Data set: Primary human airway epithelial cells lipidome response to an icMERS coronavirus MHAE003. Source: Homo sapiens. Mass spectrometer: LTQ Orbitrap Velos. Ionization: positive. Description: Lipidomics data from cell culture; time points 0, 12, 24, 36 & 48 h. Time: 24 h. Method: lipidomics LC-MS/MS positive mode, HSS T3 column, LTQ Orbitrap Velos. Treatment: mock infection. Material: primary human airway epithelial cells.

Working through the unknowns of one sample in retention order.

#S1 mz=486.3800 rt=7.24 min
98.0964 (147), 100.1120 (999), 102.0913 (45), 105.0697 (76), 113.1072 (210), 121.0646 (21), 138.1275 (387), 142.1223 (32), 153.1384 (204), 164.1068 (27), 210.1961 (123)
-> Fragments with one fitting formula: 153.1384 C9H17N2+, 138.1275 C9H16N+, 113.1072 C6H13N2+, 105.0697 C8H9+, 100.1120 C6H14N+, 98.0964 C6H12N+. Formula candidates: C28H48N5O2+ (96% of fragment height). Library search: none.

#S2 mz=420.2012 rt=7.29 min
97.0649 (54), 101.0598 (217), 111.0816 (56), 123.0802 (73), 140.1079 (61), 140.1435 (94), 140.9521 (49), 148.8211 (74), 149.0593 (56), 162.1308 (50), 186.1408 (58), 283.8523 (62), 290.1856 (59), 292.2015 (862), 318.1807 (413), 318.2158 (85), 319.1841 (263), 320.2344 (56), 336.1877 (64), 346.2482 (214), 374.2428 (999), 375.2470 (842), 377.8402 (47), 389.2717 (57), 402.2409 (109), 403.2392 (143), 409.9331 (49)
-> Fragments with one fitting formula: 140.1435 C9H18N+, 140.1079 C8H14NO+. No confident formula. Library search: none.

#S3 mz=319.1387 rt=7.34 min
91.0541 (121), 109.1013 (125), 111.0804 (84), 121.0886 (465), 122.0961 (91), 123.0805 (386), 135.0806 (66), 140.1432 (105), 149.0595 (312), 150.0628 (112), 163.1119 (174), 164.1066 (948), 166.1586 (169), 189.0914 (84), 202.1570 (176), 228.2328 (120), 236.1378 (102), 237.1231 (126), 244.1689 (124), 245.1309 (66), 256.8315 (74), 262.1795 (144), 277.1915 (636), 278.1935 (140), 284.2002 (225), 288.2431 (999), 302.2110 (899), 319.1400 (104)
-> Fragments with one fitting formula: 140.1432 C9H18N+, 122.0961 C8H12N+, 109.1013 C8H13+, 91.0541 C7H7+. No confident formula. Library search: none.

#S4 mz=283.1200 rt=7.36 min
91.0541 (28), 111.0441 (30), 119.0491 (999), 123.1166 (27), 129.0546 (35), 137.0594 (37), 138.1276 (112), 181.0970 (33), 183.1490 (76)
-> Fragments with one fitting formula: 138.1276 C9H16N+. Formula candidates: C14H20ClN2O2+ (86% of fragment height). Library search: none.

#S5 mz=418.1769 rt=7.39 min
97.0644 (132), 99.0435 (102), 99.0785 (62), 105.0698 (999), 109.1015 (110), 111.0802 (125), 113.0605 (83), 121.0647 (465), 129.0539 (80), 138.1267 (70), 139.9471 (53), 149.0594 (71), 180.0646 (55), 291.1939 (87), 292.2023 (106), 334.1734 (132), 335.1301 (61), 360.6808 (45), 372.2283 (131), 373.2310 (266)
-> Fragments with one fitting formula: 113.0605 C6H9O2+, 109.1015 C8H13+, 105.0698 C8H9+. Formula candidates: C22H29NO5P+ (78% of fragment height). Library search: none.

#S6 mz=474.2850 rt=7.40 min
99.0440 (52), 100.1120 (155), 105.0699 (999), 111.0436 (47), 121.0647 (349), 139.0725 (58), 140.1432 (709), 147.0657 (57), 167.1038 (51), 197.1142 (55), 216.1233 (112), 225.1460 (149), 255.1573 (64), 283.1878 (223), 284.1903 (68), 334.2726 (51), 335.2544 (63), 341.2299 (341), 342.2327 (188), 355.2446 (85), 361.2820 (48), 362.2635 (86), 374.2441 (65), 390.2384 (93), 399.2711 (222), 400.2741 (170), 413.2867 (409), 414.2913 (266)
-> Fragments with one fitting formula: 140.1432 C9H18N+, 105.0699 C8H9+, 100.1120 C6H14N+. No confident formula. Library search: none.

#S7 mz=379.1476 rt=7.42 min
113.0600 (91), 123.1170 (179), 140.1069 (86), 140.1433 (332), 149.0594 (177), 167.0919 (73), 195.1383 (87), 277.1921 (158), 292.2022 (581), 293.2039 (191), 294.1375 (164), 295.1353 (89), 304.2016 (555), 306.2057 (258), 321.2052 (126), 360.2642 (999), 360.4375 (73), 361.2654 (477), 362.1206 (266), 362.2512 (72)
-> Precursor loses NH3 to 362.1206. Fragments with one fitting formula: 140.1433 C9H18N+, 123.1170 C9H15+, 113.0600 C6H9O2+. No confident formula. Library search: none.

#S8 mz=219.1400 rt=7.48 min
107.0493 (7), 107.0855 (10, C8H11+), 119.0855 (8, C9H11+), 121.0284 (8, C7H5O2+ (loss of C7H14)), 131.0858 (9, C10H11+ (loss of C4H8O2)), 135.0804 (50, C9H11O+ (loss of C5H8O)), 145.0651 (13, C10H9O+ (loss of C4H10O)), 145.1010 (9, C11H13+ (loss of C3H6O2)), 147.0804 (11, C10H11O+ (loss of C4H8O)), 149.0597 (181, C9H9O2+ (loss of C5H10)), 149.0963 (17, C10H13O+ (loss of C4H6O)), 159.1169 (13, C12H15+ (loss of C2H4O2)), 161.0962 (11, C11H13O+ (loss of C3H6O)), 161.1325 (16, C12H17+ (loss of C2H2O2)), 163.0752 (21, C10H11O2+ (loss of C4H8)), 163.1118 (14, C11H15O+ (loss of C3H4O)), 173.0961 (47, C12H13O+ (loss of C2H6O)), 175.1119 (19, C12H15O+ (loss of C2H4O)), 177.0911 (34, C11H13O2+ (loss of C3H6)), 177.1275 (18, C12H17O+ (loss of C2H2O)), 177.1637 (8), 191.0706 (12), 191.1067 (33, C12H15O2+ (loss of C2H4)), 191.1432 (11, C13H19O+ (loss of CO)), 201.0913 (14), 201.1274 (66, C14H17O+ (loss of H2O)), 201.1637 (18), 219.1380 (999, precursor)
-> Likely formula C14H18O2 ([M+H]+, ion C14H19O2+). (p = 0.75)

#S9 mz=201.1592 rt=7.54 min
96.0809 (37, C6H10N+), 97.0760 (16, C5H9N2+), 100.0757 (6), 111.0444 (5), 112.0995 (189), 114.0913 (109, C6H12NO+ (loss of C4H9NO)), 123.1169 (9), 131.0855 (7), 140.1434 (20, C9H18N+ (loss of CH3NO2)), 141.1022 (11, C7H13N2O+ (loss of C3H8O)), 145.0649 (28), 145.1011 (43), 153.1385 (19, C9H17N2+ (loss of CH4O2)), 154.1225 (50, C9H16NO+ (loss of CH5NO)), 155.0850 (5), 155.1178 (52, C8H15N2O+ (loss of C2H6O)), 158.0728 (7), 159.0804 (10), 159.1169 (75), 159.9703 (10), 170.1414 (37), 172.0883 (9), 173.0605 (11), 173.0960 (225), 173.1322 (22), 183.1160 (6), 186.1039 (5), 201.1602 (999, precursor)
-> Ion formula probably C10H21N2O2+. This scan alone may not settle the call. (p = 0.73)

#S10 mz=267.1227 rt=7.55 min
93.0698 (28), 95.0856 (37), 109.0647 (37), 109.1010 (54, C8H13+), 111.0442 (29), 113.0597 (81, C6H9O2+), 119.0491 (999, C8H7O+), 121.0647 (93, C8H9O+), 121.1011 (88, C9H13+), 123.0804 (98, C8H11O+), 123.1166 (40), 125.0963 (28), 127.1116 (37), 137.0597 (74, C8H9O2+), 137.0958 (43, C9H13O+), 139.1117 (73, C9H15O+), 140.1073 (31), 140.1432 (124), 155.0676 (129), 161.1319 (28), 169.0859 (140, C9H13O3+ (loss of C5H6O2)), 193.0855 (26), 209.1164 (40), 221.1904 (33), 231.1733 (36), 249.1473 (54), 249.1843 (122), 267.1240 (63, precursor)
-> Ion formula probably C14H19O5+. (p = 0.59)

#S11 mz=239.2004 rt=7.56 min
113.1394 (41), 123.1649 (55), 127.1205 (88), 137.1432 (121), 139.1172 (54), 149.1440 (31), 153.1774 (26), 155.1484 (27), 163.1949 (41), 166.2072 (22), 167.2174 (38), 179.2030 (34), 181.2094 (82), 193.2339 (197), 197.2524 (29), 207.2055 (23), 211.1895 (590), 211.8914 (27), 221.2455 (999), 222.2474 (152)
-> Ion formula probably C15H27O2+. This scan alone may not settle the call. Much of the strong signal is not assigned to this ion.

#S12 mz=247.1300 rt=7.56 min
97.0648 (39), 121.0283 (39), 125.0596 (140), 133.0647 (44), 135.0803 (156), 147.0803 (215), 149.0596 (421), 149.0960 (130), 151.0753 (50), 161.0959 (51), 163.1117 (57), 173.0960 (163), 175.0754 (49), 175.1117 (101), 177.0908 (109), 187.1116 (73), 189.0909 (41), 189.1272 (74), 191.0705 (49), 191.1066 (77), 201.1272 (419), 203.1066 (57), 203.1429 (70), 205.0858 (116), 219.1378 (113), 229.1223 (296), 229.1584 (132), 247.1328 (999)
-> No confident formula. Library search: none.

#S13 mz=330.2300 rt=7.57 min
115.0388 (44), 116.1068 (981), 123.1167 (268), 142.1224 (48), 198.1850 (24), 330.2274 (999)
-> Fragments with one fitting formula: 123.1167 C9H15+. Formula candidates: C16H33N3O2P+ (82% of fragment height). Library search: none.

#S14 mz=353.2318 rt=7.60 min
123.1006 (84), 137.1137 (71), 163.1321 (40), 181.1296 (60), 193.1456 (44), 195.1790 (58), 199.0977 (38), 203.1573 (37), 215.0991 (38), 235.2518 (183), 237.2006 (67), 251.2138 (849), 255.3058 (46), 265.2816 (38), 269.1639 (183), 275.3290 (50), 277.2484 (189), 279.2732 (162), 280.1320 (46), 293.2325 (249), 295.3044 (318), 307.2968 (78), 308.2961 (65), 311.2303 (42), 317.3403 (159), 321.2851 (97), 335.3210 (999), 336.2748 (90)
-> Ion formula probably C20H33O5+. This scan alone may not settle the call. Much of the strong signal is not assigned to this ion.

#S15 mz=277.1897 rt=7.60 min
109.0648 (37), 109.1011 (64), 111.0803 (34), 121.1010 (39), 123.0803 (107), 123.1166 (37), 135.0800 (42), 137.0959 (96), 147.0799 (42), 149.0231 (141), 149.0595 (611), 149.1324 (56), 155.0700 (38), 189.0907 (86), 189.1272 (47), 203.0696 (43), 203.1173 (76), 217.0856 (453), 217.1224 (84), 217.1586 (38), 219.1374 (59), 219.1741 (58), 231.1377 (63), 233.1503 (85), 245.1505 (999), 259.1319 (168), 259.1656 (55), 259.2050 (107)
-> Fragments with one fitting formula: 149.1324 C11H17+, 109.1011 C8H13+. No confident formula. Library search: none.

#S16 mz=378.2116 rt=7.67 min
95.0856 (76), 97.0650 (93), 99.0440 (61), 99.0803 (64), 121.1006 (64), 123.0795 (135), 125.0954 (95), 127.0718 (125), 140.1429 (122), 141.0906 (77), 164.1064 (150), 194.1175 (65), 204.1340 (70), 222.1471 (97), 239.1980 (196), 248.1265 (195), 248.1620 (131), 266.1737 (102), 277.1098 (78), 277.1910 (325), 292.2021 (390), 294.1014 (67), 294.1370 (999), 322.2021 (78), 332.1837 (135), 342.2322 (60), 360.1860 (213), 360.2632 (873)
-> Ion formula probably C17H32NO8+. The call may need more than this one scan.

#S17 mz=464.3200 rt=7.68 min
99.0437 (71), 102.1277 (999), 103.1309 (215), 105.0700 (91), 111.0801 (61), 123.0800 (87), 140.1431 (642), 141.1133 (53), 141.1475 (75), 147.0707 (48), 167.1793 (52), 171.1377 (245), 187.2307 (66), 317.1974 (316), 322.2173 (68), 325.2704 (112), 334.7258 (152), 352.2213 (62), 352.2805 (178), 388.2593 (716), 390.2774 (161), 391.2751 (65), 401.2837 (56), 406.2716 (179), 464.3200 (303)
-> Fragments with one fitting formula: 167.1793 C12H23+, 140.1431 C9H18N+, 105.0700 C8H9+, 102.1277 C6H16N+. No confident formula. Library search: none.

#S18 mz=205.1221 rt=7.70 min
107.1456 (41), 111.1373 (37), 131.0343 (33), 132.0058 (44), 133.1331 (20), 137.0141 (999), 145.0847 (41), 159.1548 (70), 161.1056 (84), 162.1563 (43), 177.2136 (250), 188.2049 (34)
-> Composition C13H17O2+; not identified further. This scan alone may not settle the call. Much of the strong signal is not assigned to this ion.

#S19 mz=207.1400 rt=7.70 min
107.0492 (17, C7H7O+), 119.0855 (21, C9H11+ (loss of C4H8O2)), 121.0648 (16, C8H9O+ (loss of C5H10O)), 121.1012 (23, C9H13+ (loss of C4H6O2)), 123.0804 (35, C8H11O+ (loss of C5H8O)), 125.0709 (18), 133.0648 (53, C9H9O+ (loss of C4H10O)), 133.1012 (36, C10H13+ (loss of C3H6O2)), 135.0804 (49, C9H11O+ (loss of C4H8O)), 137.0961 (21, C9H13O+ (loss of C4H6O)), 147.0803 (31, C10H11O+ (loss of C3H8O)), 147.1168 (25, C11H15+ (loss of C2H4O2)), 149.0596 (16, C9H9O2+ (loss of C4H10)), 149.0960 (110, C10H13O+ (loss of C3H6O)), 149.1324 (19, C11H17+ (loss of C2H2O2)), 151.0754 (96, C9H11O2+ (loss of C4H8)), 151.1115 (19, C10H15O+ (loss of C3H4O)), 161.0598 (41), 161.0960 (84, C11H13O+ (loss of C2H6O)), 161.1324 (38, C12H17+ (loss of CH2O2)), 163.1117 (36, C11H15O+ (loss of C2H4O)), 165.0911 (58, C10H13O2+ (loss of C3H6)), 165.1274 (29, C11H17O+ (loss of C2H2O)), 179.1066 (29, C11H15O2+ (loss of C2H4)), 189.0911 (152), 189.1275 (57, C13H17O+ (loss of H2O)), 189.1637 (40), 207.1379 (999, precursor)
-> Composition C13H19O2+; not identified further. (p = 0.92)
